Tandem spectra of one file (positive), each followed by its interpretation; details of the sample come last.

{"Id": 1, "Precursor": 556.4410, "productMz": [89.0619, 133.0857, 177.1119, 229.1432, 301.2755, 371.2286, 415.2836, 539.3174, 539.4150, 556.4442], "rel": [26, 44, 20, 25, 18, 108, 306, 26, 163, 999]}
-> The ion is C28H62NO9+. Eluted at 1.6 min.
Peaks: 133.0857 C6H13O3+; 177.1119 C8H17O4+; 229.1432 C12H21O4+; 371.2286 C16H35O9+; 539.4150 C28H59O9+ loss of NH3; 556.4442 C28H62NO9+ precursor

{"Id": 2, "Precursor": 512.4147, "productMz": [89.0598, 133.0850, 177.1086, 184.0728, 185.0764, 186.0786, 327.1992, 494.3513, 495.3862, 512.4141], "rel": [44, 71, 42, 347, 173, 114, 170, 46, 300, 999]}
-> Precursor loses NH3 to 495.3862. Low-mass fragments fit 89.0598 C4H9O2+. No formula scored well. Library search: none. Eluted at 1.7 min.

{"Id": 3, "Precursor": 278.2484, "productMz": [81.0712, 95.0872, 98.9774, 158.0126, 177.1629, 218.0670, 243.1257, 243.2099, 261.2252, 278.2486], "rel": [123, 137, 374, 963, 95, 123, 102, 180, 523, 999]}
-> No formula scored well. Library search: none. Eluted at 1.7 min.

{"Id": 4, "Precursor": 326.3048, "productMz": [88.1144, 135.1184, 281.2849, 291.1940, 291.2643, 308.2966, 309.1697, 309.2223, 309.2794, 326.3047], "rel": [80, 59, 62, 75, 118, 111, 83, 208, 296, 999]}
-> The ion is C20H40NO2+. Eluted at 1.7 min.

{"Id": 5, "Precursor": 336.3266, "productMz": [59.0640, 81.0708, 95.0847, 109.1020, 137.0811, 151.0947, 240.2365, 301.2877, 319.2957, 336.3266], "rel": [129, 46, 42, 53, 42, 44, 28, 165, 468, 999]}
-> The ion is C22H42NO+. A better scan would help confirm this. Eluted at 1.7 min.

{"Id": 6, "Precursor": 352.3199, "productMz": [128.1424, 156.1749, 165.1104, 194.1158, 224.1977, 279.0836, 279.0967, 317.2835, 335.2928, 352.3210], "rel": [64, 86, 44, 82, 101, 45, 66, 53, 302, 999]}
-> Tentative composition C22H42NO2+. A better scan would help confirm this. Eluted at 1.8 min.
Peaks: 128.1424 C8H18N+; 156.1749 C10H22N+; 317.2835 C22H37O+ loss of H2O + NH3; 335.2928 C22H39O2+ loss of NH3; 352.3210 C22H42NO2+ precursor

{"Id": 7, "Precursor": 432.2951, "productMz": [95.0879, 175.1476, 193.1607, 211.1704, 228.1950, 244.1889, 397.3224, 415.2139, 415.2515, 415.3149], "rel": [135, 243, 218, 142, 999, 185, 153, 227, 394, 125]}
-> No formula scored well. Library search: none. Eluted at 1.8 min.

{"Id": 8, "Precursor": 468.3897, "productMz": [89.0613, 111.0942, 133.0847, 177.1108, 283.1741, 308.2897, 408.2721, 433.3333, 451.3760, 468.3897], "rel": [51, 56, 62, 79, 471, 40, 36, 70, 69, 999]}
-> Tentative composition C24H54NO7+. The call may need more than this one scan. Eluted at 2.1 min.
Peaks: 283.1741 C12H27O7+; 468.3897 C24H54NO7+ precursor

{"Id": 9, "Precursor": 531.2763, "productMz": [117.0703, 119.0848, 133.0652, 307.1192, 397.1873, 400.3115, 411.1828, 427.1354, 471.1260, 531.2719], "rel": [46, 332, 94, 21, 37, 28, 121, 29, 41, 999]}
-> Low-mass fragments fit 119.0848 C9H11+, 117.0703 C9H9+. No formula scored well. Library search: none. Eluted at 2.1 min.

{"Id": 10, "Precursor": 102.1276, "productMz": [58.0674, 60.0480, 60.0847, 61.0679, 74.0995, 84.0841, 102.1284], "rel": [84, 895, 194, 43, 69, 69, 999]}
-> Tentative composition C6H16N+. Eluted at 2.2 min.

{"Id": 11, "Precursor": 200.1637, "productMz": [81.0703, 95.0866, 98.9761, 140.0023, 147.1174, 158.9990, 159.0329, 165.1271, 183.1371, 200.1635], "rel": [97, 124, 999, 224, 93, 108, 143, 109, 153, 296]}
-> Tentative composition C11H22NO2+. The call may need more than this one scan. Some main peaks are unassigned, so the spectrum may be mixed. Eluted at 2.2 min.

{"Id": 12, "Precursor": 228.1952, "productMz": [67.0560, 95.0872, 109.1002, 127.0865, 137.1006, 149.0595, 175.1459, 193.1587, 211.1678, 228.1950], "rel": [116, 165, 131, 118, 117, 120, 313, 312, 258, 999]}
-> Precursor loses NH3 to 211.1678, H2O + NH3 to 193.1587. No formula scored well. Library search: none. Eluted at 2.2 min.

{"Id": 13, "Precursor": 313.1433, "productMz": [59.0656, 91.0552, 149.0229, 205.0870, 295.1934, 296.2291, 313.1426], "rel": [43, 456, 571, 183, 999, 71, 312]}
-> The ion is C19H21O4+. A better scan would help confirm this. Eluted at 2.2 min.
Peaks: 91.0552 C7H7+; 149.0229 C8H5O3+; 205.0870 C12H13O3+; 313.1426 C19H21O4+ precursor

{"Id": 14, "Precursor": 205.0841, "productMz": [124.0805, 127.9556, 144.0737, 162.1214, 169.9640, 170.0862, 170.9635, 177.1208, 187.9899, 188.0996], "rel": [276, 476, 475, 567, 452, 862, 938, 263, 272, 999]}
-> No formula scored well. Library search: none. Eluted at 2.2 min.

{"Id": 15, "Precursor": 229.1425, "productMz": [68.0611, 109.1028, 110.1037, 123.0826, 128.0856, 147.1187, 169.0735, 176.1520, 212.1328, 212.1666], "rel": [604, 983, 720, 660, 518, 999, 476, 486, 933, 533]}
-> No formula scored well. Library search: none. Eluted at 2.3 min.

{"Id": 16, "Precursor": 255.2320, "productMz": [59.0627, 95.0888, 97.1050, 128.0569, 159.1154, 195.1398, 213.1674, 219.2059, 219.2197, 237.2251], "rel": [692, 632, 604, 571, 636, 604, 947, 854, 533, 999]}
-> Tentative composition C16H31O2+. Eluted at 2.3 min.

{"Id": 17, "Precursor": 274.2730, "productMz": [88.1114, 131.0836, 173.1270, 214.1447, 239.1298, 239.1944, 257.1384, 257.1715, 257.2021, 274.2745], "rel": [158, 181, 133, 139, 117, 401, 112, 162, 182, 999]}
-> Tentative composition C16H36NO2+. Eluted at 2.3 min.

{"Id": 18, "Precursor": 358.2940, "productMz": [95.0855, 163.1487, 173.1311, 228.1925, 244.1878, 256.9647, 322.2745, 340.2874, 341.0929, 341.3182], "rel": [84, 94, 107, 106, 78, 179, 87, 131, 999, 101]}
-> Low-mass fragments fit 95.0855 C7H11+. No formula scored well. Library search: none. Eluted at 2.3 min.

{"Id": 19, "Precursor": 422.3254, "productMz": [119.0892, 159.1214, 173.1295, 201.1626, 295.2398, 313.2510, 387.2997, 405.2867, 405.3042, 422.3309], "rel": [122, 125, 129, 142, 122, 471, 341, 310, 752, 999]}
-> No formula scored well. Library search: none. Eluted at 2.3 min.

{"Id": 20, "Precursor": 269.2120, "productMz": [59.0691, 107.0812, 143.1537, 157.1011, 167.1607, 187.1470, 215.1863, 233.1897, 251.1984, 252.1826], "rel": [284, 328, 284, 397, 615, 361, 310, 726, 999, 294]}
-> Precursor loses 2 H2O to 233.1897. No formula scored well. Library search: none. Eluted at 2.3 min.

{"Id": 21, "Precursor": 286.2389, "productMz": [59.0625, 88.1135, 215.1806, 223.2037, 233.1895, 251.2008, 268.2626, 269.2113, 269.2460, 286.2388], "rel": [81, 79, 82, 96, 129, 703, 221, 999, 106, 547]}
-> Precursor loses NH3 to 269.2113, H2O + NH3 to 251.2008. Tentative formulas, best first: C16H32NO3+, score 0.76. If right, neutral C16H31NO3, [M+H]+. If C16H32NO3+: assigned ions: 269.2113 C16H29O3+, 251.2008 C16H27O2+, 233.1895 C16H25O+, 215.1806 C16H23+. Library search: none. Eluted at 2.3 min.

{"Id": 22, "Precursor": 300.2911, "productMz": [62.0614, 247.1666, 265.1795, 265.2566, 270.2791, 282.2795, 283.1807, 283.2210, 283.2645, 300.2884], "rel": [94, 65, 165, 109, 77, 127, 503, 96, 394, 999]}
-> Tentatively Palmitoylethanolamide, CCCCCCCCCCCCCCCC(=O)NCCO or a related isomer (C18H37NO2, [M+H]+). Eluted at 2.3 min.

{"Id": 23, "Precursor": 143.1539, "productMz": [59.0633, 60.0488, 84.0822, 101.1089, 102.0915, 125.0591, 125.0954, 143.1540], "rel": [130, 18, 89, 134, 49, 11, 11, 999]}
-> Tentative composition C8H19N2+. The call may need more than this one scan. Eluted at 2.3 min.

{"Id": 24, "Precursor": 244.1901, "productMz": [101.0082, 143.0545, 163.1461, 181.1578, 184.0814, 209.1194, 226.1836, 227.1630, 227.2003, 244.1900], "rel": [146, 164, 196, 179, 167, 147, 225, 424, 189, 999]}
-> Tentative composition C13H26NO3+. A better scan would help confirm this. Eluted at 2.4 min.

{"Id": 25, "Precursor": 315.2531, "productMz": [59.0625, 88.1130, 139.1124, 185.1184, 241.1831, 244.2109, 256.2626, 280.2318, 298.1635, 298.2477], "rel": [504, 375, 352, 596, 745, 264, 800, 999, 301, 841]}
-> Low-mass fragments fit 139.1124 C9H15O+, 88.1130 C5H14N+. No formula scored well. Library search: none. Eluted at 2.4 min.

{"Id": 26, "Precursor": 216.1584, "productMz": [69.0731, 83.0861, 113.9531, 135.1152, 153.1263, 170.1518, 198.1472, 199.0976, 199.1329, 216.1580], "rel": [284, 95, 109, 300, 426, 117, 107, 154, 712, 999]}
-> The ion is C11H22NO3+. A better scan would help confirm this. Eluted at 2.4 min.

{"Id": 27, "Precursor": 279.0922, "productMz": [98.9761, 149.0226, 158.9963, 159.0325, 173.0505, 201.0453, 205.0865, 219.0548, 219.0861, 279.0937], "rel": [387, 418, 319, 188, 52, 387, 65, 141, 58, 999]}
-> Likely metal adduct ion. Eluted at 2.4 min.

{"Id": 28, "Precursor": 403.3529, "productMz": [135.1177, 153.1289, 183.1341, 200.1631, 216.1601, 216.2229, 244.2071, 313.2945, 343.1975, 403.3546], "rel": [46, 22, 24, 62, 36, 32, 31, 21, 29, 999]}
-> Low-mass fragments fit 135.1177 C10H15+. No formula scored well. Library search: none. Eluted at 2.4 min.

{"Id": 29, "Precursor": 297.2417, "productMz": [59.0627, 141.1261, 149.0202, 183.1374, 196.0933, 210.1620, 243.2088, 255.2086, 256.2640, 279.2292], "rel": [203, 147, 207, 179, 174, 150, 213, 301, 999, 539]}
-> Precursor loses 3 H2O to 243.2088. No formula scored well. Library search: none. Eluted at 2.5 min.

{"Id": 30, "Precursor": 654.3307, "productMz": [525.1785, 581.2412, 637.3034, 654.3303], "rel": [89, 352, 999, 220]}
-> Tentatively CC(C)(C)c1ccc(OP2(=O)OCC3(CO2)COP(=O)(Oc2ccc(C(C)(C)C)cc2C(C)(C)C)OC3)c(C(C)(C)C)c1 (C33H50O8P2, [M+NH4]+). Eluted at 2.5 min.
Peaks: 525.1785 C25H35O8P2+; 581.2412 C29H43O8P2+ loss of C4H11N; 637.3034 C33H51O8P2+ loss of NH3; 654.3303 C33H54NO8P2+ precursor
Possible structures for C33H50O8P2 [M+NH4]+ (probability): CC(C)(C)c1ccc(OP2(=O)OCC3(CO2)COP(=O)(Oc2ccc(C(C)(C)C)cc2C(C)(C)C)OC3)c(C(C)(C)C)c1: 63%; other: 37%

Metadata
Species: Homo sapiens
Sample metadata: material: cultured cells; strain: GSC 8-11; genotype: ACADM knockdown (shACADM4)
Study: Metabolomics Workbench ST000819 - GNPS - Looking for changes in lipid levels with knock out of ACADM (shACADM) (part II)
